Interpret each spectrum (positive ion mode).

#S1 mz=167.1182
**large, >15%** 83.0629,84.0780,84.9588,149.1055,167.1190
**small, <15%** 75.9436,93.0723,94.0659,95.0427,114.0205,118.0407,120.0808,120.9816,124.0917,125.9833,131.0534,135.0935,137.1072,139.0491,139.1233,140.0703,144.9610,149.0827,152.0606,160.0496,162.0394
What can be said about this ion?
Best ion formula, uncertain: C9H15N2O+. Some main peaks are unassigned, so the spectrum may be mixed. Observed at 1.2 min.

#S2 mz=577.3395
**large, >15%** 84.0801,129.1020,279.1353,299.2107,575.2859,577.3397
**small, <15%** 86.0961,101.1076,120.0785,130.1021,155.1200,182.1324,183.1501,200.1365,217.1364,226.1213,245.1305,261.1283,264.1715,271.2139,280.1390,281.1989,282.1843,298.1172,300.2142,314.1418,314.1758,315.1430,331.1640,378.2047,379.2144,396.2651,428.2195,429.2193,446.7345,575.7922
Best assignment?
Low-mass fragments fit 101.1076 C5H13N2+, 84.0801 C5H10N+. No confident formula. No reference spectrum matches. Observed at 1.4 min.

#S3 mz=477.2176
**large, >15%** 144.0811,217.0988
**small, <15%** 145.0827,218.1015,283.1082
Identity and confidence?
Best ion formula, uncertain: C26H29N4O5+. Estimated probability 0.67. Observed at 1.5 min.
Peak assignments: 144.0811 C10H10N+

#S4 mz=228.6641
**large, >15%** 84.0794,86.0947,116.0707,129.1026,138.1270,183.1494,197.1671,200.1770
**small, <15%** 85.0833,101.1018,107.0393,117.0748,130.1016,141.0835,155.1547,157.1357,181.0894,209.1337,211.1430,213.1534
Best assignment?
No confident formula. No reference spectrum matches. Observed at 1.6 min.

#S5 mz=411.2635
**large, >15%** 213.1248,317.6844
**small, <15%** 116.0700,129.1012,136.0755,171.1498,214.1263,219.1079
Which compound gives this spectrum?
Likely CC(C)C(N)C(=O)NC(C(=O)N1CCCC1C(=O)N1CCCC1C(=O)O)C(C)C or a close isomer (C20H34N4O5, [M+H]+). Estimated probability 0.74. Observed at 1.7 min.
Peak assignments: 116.0700 C5H10NO2+; 129.1012 C6H13N2O+; 136.0755 C8H10NO+; 171.1498 C9H19N2O+; 219.1079 C7H15N4O4+
Ranked candidates for C20H34N4O5 [M+H]+: CC(C)C(N)C(=O)NC(C(=O)N1CCCC1C(=O)N1CCCC1C(=O)O)C(C)C (74%); not listed (26%)

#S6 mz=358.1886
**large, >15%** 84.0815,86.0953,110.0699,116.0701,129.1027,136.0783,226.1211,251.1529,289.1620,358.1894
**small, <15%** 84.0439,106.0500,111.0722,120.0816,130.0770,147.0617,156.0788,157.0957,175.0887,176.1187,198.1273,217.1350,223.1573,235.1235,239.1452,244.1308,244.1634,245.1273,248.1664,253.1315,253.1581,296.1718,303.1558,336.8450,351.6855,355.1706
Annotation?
Low-mass fragments fit 116.0701 C5H10NO2+, 86.0953 C5H12N+, 84.0815 C5H10N+. No confident formula. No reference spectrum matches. Observed at 1.7 min.

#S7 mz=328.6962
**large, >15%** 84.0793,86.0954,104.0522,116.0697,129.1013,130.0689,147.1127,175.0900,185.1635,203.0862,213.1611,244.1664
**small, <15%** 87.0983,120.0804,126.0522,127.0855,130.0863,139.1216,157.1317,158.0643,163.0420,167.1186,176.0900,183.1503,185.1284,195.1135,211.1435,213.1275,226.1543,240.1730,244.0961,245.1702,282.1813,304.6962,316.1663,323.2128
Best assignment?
Low-mass fragments fit 116.0697 C5H10NO2+, 86.0954 C5H12N+, 84.0793 C5H10N+. No confident formula. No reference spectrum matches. Observed at 2.2 min.

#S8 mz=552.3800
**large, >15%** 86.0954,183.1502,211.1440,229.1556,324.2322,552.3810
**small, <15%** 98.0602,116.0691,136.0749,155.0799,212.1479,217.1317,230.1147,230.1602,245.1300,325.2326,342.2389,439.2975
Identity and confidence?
Low-mass fragments fit 116.0691 C5H10NO2+, 86.0954 C5H12N+. No confident formula. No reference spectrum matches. Observed at 2.8 min.

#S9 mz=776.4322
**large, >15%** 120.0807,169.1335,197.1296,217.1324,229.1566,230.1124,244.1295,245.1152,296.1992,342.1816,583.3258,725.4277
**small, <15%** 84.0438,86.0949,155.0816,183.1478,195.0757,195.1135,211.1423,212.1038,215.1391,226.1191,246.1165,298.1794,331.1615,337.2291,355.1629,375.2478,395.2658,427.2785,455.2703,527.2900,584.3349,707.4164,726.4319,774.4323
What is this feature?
Low-mass fragments fit 120.0807 C8H10N+, 86.0949 C5H12N+. No confident formula. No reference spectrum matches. Observed at 2.8 min.

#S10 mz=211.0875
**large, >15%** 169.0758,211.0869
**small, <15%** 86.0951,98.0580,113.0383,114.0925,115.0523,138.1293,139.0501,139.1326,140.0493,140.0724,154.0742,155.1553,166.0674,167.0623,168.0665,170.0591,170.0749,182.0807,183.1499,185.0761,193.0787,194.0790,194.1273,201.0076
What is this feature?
Composition C13H11N2O+; not identified further. A better scan would help confirm this. Observed at 3.4 min.

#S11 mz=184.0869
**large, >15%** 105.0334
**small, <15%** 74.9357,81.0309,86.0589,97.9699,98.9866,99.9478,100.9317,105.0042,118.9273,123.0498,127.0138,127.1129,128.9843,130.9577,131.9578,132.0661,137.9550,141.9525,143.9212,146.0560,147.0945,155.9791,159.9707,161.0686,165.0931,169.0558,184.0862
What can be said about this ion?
Ranked ion formulas (unconfirmed): C11H10N3+ (17% of fragment height). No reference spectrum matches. Observed at 3.9 min.

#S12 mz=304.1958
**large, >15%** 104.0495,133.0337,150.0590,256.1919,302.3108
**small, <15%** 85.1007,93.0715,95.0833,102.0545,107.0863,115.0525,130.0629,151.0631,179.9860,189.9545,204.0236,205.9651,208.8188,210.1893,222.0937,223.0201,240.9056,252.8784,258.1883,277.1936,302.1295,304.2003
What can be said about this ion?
[M+H]+ of C15H29NO3S, probably 2-(decanoylamino)-4-methylsulfanylbutanoic acid, CCCCCCCCCC(=O)NC(CCSC)C(=O)O. Class: Carboxylic acids and derivatives. Estimated probability 0.84. Observed at 4.2 min.
Peak assignments: 85.1007 C6H13+ (piece *CCCCCC); 102.0545 C4H8NO2+; 104.0495 C7H6N+; 107.0863 C8H11+; 115.0525 C9H7+; 150.0590 C5H12NO2S+ (piece *NC(CCSC)C(=O)O); 256.1919 C14H26NO3+; 258.1883 C14H28NOS+
Ranked candidates for C15H29NO3S [M+H]+: 2-(decanoylamino)-4-methylsulfanylbutanoic acid, CCCCCCCCCC(=O)NC(CCSC)C(=O)O (84%); not listed (16%)

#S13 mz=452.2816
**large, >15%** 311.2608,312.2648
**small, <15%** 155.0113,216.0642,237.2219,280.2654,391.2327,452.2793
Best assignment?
Composition C21H43NO7P+; not identified further. Observed at 4.3 min.

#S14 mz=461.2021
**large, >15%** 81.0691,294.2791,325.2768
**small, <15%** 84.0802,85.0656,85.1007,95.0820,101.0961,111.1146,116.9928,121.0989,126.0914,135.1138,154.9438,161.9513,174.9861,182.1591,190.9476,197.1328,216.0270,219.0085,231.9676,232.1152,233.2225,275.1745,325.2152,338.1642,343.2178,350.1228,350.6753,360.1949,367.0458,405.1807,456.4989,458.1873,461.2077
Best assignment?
Low-mass fragments fit 85.1007 C6H13+, 84.0802 C5H10N+. No confident formula. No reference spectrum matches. Observed at 4.6 min.

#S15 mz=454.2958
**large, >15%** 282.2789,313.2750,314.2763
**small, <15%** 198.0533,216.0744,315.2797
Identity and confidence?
A weak lead: LPE 16:0, C21H44NO7P, [M+H]+. Estimated probability 0.58. Observed at 4.7 min.
Peak assignments: 282.2789 C18H36NO+; 313.2750 C19H37O3+

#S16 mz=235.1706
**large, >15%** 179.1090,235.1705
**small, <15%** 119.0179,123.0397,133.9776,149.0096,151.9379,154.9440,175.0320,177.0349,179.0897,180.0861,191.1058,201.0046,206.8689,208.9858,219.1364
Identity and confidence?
Composition C15H23O2+; not identified further. A better scan would help confirm this. Observed at 4.7 min.

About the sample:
Sample origin: Escherichia coli
MS platform: maXis 4G
Sample: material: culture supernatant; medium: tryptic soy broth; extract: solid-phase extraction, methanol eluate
Study: AMG Bloom Attack
Keywords: bacteria, cultures, bloom
